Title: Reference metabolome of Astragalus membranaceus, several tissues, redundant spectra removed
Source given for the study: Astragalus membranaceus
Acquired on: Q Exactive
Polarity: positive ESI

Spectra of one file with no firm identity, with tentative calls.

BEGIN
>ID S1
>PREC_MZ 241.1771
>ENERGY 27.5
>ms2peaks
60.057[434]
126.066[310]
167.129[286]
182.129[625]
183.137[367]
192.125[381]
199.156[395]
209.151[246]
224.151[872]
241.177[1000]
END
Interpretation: C10H21N6O+; most likely C10H20N6O as [M+H]+. No structure assigned. Confidence 0.81.
Peaks:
126.066 C5H8N3O+
167.129 C8H15N4+ (C2H6N2O lost)
182.129 C9H16N3O+ (CH5N3 lost)
192.125 C9H14N5+ (CH7NO lost)
199.156 C9H19N4O+ (CH2N2 lost)
209.151 C9H17N6+ (CH4O lost)
224.151 C10H18N5O+ (NH3 lost)
241.177 precursor

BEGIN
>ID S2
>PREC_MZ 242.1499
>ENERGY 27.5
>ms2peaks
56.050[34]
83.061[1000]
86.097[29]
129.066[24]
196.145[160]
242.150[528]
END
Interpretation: C11H20N3O3+; most likely C11H19N3O3 as [M+H]+. No structure assigned. Confidence 0.84.
Peaks:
83.061 C4H7N2+
196.145 C10H18N3O+ (CH2O2 lost)
242.150 precursor
Chance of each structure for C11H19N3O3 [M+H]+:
CC(C)CC(NC(=O)C1CCC(N)=N1)C(=O)O (in silico) (0.10)
CCC(C)C(NC(=O)C1CCC(N)=N1)C(=O)O (in silico) (0.09)
none of these (0.81)

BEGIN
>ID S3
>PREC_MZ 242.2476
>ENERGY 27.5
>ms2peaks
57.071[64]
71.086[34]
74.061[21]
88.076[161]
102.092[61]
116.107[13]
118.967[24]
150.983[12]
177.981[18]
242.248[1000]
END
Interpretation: [M+H]+ of C15H31NO; a weak lead is Pentadecanamide, CCCCCCCCCCCCCCC(N)=O or something close to it. Likely class: Fatty Acyls. Confidence 0.52.
Peaks:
57.071 C4H9+
71.086 C5H11+
74.061 C3H8NO+
88.076 C4H10NO+
102.092 C5H12NO+
116.107 C6H14NO+
242.248 precursor
Chance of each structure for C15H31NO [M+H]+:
Pentadecanamide, CCCCCCCCCCCCCCC(N)=O (0.29)
none of these (0.71)
